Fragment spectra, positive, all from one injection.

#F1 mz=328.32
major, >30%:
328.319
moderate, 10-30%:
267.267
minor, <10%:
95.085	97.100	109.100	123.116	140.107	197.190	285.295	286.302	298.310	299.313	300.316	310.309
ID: By mass alone: 123.116 C9H15+, 97.100 C7H13+, 95.085 C7H11+. Formula: undetermined. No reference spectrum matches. Elutes at 19.0 min.

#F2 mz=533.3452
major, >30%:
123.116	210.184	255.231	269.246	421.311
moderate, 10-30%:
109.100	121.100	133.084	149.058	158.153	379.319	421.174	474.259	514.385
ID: By mass alone: 123.116 C9H15+, 121.100 C9H13+, 109.100 C8H13+. Formula: undetermined. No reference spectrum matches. Elutes at 19.2 min.

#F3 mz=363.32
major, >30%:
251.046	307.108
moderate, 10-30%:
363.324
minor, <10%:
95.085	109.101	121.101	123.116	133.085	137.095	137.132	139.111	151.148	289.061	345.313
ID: By mass alone: 123.116 C9H15+, 109.101 C8H13+. Formula: undetermined. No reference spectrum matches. Elutes at 19.2 min.

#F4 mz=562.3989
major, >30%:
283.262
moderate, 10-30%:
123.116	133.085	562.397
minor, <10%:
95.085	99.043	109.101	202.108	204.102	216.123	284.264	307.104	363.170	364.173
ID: By mass alone: 123.116 C9H15+, 109.101 C8H13+, 95.085 C7H11+. Formula: undetermined. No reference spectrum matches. Elutes at 19.6 min.

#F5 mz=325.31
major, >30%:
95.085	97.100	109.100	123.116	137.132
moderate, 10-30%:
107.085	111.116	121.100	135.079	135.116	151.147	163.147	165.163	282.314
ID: By mass alone: 165.163 C12H21+, 151.147 C11H19+, 137.132 C10H17+, 123.116 C9H15+, 121.100 C9H13+, 111.116 C8H15+, 109.100 C8H13+, 107.085 C8H11+, 97.100 C7H13+, 95.085 C7H11+. Formula: undetermined. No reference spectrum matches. Elutes at 19.9 min.

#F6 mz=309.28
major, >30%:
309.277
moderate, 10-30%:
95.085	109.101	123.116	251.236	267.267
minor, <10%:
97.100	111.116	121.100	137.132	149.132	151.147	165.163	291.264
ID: By mass alone: 165.163 C12H21+, 151.147 C11H19+, 149.132 C11H17+, 137.132 C10H17+, 123.116 C9H15+, 121.100 C9H13+, 111.116 C8H15+, 109.101 C8H13+, 97.100 C7H13+, 95.085 C7H11+. Formula: undetermined. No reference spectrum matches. Elutes at 20.0 min.

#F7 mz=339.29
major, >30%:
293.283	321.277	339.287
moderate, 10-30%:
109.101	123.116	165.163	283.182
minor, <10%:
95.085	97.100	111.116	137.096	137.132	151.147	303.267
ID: By mass alone: 165.163 C12H21+, 151.147 C11H19+, 137.132 C10H17+, 123.116 C9H15+, 111.116 C8H15+, 109.101 C8H13+, 97.100 C7H13+, 95.085 C7H11+. Formula: undetermined. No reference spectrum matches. Elutes at 20.0 min.

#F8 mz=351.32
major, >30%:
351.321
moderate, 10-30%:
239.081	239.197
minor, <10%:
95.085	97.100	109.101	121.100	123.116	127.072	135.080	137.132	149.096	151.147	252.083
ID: By mass alone: 151.147 C11H19+, 137.132 C10H17+, 123.116 C9H15+, 121.100 C9H13+, 109.101 C8H13+, 97.100 C7H13+, 95.085 C7H11+. Formula: undetermined. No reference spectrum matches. Elutes at 20.2 min.

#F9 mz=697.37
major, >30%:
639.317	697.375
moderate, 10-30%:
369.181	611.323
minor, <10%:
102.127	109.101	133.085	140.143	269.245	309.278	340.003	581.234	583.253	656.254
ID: By mass alone: 140.143 C9H18N+, 109.101 C8H13+, 102.127 C6H16N+. Formula: undetermined. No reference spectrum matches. Elutes at 20.3 min.

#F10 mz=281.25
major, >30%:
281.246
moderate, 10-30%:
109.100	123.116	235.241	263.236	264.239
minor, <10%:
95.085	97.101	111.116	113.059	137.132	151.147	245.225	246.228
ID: Formula: undetermined. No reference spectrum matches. Elutes at 20.5 min.

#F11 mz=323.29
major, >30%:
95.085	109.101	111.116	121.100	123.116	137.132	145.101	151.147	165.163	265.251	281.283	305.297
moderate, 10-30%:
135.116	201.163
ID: By mass alone: 123.116 C9H15+, 121.100 C9H13+, 111.116 C8H15+, 109.101 C8H13+, 95.085 C7H11+. Formula: undetermined. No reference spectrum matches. Elutes at 20.6 min.

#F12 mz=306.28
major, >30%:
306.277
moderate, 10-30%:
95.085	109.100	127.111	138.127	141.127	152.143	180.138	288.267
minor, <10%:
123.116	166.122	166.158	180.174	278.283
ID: By mass alone: 166.158 C11H20N+, 152.143 C10H18N+, 138.127 C9H16N+, 123.116 C9H15+, 109.100 C8H13+, 95.085 C7H11+. Formula: undetermined. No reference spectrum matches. Elutes at 20.8 min.

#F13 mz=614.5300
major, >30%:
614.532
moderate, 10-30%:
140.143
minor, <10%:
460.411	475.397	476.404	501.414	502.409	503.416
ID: By mass alone: 140.143 C9H18N+. Formula: undetermined. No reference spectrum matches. Elutes at 20.9 min.

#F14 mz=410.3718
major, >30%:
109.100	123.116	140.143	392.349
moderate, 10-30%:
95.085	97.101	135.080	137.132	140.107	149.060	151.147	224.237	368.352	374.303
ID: By mass alone: 151.147 C11H19+, 140.143 C9H18N+, 140.107 C8H14NO+, 137.132 C10H17+, 123.116 C9H15+, 109.100 C8H13+, 97.101 C7H13+, 95.085 C7H11+. Formula: undetermined. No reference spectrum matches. Elutes at 21.0 min.

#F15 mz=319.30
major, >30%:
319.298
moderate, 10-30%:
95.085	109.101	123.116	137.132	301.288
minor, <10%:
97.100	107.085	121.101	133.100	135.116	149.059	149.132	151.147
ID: By mass alone: 151.147 C11H19+, 149.132 C11H17+, 137.132 C10H17+, 135.116 C10H15+, 133.100 C10H13+, 123.116 C9H15+, 121.101 C9H13+, 109.101 C8H13+, 107.085 C8H11+, 97.100 C7H13+, 95.085 C7H11+. Formula: undetermined. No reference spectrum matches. Elutes at 21.3 min.

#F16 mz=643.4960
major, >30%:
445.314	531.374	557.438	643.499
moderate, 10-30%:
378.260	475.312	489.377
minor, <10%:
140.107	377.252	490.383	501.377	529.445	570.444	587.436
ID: By mass alone: 140.107 C8H14NO+. Formula: undetermined. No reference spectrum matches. Elutes at 21.4 min.

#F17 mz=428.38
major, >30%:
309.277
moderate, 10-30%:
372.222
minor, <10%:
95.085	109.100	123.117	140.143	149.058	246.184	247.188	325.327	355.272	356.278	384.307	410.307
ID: By mass alone: 140.143 C9H18N+, 109.100 C8H13+. Formula: undetermined. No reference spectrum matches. Elutes at 21.4 min.

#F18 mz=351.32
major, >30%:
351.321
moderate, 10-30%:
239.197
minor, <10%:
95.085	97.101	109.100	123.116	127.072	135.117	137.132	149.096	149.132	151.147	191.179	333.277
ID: By mass alone: 151.147 C11H19+, 149.132 C11H17+, 137.132 C10H17+, 123.116 C9H15+, 109.100 C8H13+, 95.085 C7H11+. Formula: undetermined. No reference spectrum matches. Elutes at 21.4 min.

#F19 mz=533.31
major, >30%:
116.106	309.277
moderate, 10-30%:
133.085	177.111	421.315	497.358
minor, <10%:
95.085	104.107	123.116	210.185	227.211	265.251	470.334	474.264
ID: By mass alone: 123.116 C9H15+, 104.107 C5H14NO+. Formula: undetermined. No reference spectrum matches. Elutes at 21.6 min.

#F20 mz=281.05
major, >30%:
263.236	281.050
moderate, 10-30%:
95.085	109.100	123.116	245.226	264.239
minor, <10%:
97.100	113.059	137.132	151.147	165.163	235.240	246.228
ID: Formula: undetermined. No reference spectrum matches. Elutes at 21.6 min.

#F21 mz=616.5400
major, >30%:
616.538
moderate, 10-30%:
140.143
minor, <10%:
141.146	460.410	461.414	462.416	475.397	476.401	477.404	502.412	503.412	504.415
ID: By mass alone: 140.143 C9H18N+. Formula: undetermined. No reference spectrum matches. Elutes at 21.7 min.

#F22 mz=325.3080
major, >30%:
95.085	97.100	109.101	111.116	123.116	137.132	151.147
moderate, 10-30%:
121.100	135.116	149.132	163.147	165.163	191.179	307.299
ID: By mass alone: 165.163 C12H21+, 151.147 C11H19+, 137.132 C10H17+, 123.116 C9H15+, 121.100 C9H13+, 111.116 C8H15+, 109.101 C8H13+, 97.100 C7H13+, 95.085 C7H11+. Formula: undetermined. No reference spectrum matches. Elutes at 22.0 min.

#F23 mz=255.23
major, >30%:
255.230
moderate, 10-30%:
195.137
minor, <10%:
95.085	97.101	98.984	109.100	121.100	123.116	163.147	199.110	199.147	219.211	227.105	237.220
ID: By mass alone: 123.116 C9H15+, 109.100 C8H13+, 97.101 C7H13+, 95.085 C7H11+. Formula: undetermined. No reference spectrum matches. Elutes at 22.0 min.

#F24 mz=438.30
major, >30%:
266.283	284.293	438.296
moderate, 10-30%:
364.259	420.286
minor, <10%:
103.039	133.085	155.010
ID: Formula: undetermined. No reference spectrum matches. Elutes at 22.0 min.

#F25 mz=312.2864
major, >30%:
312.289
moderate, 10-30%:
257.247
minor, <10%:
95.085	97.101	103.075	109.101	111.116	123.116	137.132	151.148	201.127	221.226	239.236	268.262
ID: By mass alone: 111.116 C8H15+, 109.101 C8H13+, 97.101 C7H13+, 95.085 C7H11+. Formula: undetermined. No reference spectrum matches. Elutes at 22.1 min.

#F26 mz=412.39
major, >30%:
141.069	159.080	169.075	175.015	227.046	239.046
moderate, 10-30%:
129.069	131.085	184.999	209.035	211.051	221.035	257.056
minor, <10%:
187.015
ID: By mass alone: 141.069 C11H9+, 131.085 C10H11+, 129.069 C10H9+. Formula: undetermined. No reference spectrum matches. Elutes at 22.3 min.

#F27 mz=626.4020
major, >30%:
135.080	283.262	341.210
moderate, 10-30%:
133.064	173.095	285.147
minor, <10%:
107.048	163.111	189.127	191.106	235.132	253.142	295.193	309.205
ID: Formula: undetermined. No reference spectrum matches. Elutes at 22.5 min.

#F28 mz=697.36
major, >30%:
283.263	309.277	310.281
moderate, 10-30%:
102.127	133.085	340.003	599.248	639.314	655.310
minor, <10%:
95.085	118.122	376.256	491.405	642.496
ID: By mass alone: 118.122 C6H16NO+, 102.127 C6H16N+, 95.085 C7H11+. Formula: undetermined. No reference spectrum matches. Elutes at 22.8 min.

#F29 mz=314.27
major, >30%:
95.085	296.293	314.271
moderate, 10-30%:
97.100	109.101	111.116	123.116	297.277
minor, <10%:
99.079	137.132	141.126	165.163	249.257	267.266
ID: By mass alone: 165.163 C12H21+, 137.132 C10H17+, 123.116 C9H15+, 111.116 C8H15+, 109.101 C8H13+, 97.100 C7H13+, 95.085 C7H11+. Formula: undetermined. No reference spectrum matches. Elutes at 23.2 min.

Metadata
Organism or sample type: Homo sapiens
Instrument: LTQ Orbitrap Velos
Preparation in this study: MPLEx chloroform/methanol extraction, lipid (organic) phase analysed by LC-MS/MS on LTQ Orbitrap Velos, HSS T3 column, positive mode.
Sample metadata: material: primary human microvascular endothelial cells; method: lipidomics, positive mode, HSS T3 column, LTQ Orbitrap Velos; time: 48 h; treatment: icMERS-CoV infection; extract: MPLEx chloroform phase (lipids)
Study: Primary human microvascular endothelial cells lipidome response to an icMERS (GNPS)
